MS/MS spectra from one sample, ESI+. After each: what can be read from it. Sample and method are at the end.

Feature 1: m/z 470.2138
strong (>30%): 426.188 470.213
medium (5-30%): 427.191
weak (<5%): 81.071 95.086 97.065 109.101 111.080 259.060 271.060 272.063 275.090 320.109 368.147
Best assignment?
Ion formula probably C24H33NNaO7+. A better scan would help confirm this. Confidence 0.82. Retention 269 s.

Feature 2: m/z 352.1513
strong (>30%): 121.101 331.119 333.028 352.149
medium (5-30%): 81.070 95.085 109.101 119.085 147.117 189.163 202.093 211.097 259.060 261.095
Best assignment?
C19H23NNaO4+; most likely C19H23NO4 as [M+Na]+. No structure assigned. Another ion of the same compound would help confirm this. Confidence 0.87. Retention 269 s.

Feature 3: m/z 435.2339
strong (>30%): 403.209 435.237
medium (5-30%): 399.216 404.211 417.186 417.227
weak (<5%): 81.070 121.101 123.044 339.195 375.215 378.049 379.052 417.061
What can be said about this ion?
Neutral losses: CH4O to 403.209. The ion is C22H36NaO7+. A better scan would help confirm this. Retention 269 s.

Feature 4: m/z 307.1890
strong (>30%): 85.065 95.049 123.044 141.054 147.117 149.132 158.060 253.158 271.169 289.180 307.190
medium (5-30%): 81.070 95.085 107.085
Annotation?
Neutral losses: H2O to 289.180, 2 H2O to 271.169, 3 H2O to 253.158. C18H27O4+; most likely C18H26O4 as [M+H]+. No structure assigned. Confidence 0.80. Retention 271 s.

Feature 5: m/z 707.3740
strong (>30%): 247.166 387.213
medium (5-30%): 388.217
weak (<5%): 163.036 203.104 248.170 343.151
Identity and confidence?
Ranked ion formulas (unconfirmed): C39H56NaO10+ 0.17. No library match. Retention 271 s.

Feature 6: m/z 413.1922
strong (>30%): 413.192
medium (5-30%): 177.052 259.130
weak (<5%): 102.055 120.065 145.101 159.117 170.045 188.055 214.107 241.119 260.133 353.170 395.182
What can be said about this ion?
Neutral losses: H2O to 395.182. C22H30NaO6+; most likely C22H30O6 as [M+Na]+. No structure assigned. Confidence 0.83. Retention 272 s.

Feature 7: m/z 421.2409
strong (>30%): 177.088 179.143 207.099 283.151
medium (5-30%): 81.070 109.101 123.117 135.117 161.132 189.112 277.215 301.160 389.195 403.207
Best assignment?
[M+H]+ of C16H32N6O7; a weak lead is COCOCN(COC)c1nc(N(COC)COC)nc(N(COC)COC)n1 or something close to it. Likely class: Organonitrogen compounds. Confidence 0.51. Retention 273 s.
Candidates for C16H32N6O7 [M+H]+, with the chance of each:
- COCOCN(COC)c1nc(N(COC)COC)nc(N(COC)COC)n1: 35%
- none of these: 65%

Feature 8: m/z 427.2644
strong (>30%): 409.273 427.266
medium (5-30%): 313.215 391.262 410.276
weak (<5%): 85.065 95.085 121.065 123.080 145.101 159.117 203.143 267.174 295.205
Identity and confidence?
Fragments with one fitting formula: 159.117 C12H15+, 145.101 C11H13+, 123.080 C8H11O+, 95.085 C7H11+, 85.065 C5H9O+. No confident formula. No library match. Retention 274 s.

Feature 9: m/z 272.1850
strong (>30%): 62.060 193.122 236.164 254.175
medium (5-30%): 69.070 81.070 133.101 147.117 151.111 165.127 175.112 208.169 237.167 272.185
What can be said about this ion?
Neutral losses: H2O to 254.175, 2 H2O to 236.164, CH2O2 + H2O to 208.169. Tentatively the lipid NAE 12:2;O2 (C14H25NO4, [M+H]+). Confidence 0.52. Retention 274 s.

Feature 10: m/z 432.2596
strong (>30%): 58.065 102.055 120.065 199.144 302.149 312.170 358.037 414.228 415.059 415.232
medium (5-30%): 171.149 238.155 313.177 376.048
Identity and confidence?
Neutral losses: NH3 to 415.232. [M+NH4]+ of C22H30N4O4; a weak lead is Tentoxin, CC(C)CC1NC(=O)C(C)N(C)C(=O)CNC(=O)C(=Cc2ccccc2)N(C)C1=O or something close to it. Likely class: Carboxylic acids and derivatives. Confidence 0.62. Retention 276 s.
Candidates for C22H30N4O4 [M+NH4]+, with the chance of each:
- Tentoxin, CC(C)CC1NC(=O)C(C)N(C)C(=O)CNC(=O)C(=Cc2ccccc2)N(C)C1=O: 62%
- none of these: 38%

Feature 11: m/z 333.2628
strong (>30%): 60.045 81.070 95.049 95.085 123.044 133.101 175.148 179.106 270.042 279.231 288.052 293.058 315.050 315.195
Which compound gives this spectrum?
Neutral losses: 3 H2O to 279.231. C18H37O5+; most likely C18H36O5 as [M+H]+. No structure assigned. Confidence 0.96. Retention 276 s.

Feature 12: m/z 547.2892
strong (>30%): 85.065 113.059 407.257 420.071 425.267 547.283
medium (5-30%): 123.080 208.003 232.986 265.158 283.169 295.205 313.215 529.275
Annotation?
Fragments with one fitting formula: 123.080 C8H11O+, 113.059 C6H9O2+, 85.065 C5H9O+. No confident formula. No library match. Retention 277 s.

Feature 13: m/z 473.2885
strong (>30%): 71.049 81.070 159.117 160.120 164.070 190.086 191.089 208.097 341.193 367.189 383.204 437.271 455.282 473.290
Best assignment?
Fragments with one fitting formula: 159.117 C12H15+, 81.070 C6H9+, 71.049 C4H7O+. No confident formula. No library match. Retention 278 s.

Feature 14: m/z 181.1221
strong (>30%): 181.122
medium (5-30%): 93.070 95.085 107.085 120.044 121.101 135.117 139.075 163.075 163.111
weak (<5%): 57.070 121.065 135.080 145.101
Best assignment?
Neutral losses: H2O to 163.111, C3H6 to 139.075, CH2O2 to 135.117, C2H6O to 135.080. [M+H]+ of C11H16O2; best candidate, uncertain: Dihydroactinidiolide, CC1(C)CCCC2(C)OC(=O)C=C12. Confidence 0.62. Retention 280 s.
Candidates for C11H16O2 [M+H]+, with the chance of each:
- Dihydroactinidiolide, CC1(C)CCCC2(C)OC(=O)C=C12: 62%
- CC1=C(C)C2(C)CC(=O)OC2(C)C1: 3%
- none of these: 35%

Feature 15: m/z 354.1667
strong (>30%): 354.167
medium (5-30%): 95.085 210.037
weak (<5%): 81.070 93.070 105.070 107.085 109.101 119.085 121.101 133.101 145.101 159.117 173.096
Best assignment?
C19H25NNaO4+; most likely C19H25NO4 as [M+Na]+. No structure assigned. Another ion of the same compound would help confirm this. Confidence 0.92. Retention 280 s.

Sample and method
Sample origin: Alternaria
Acquired on: Q Exactive
Extract: ethyl acetate
Time: 3 weeks
Material: fungal culture extract
Method: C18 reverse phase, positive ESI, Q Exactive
Data set: Chemical and Genetic Fungal Diversity
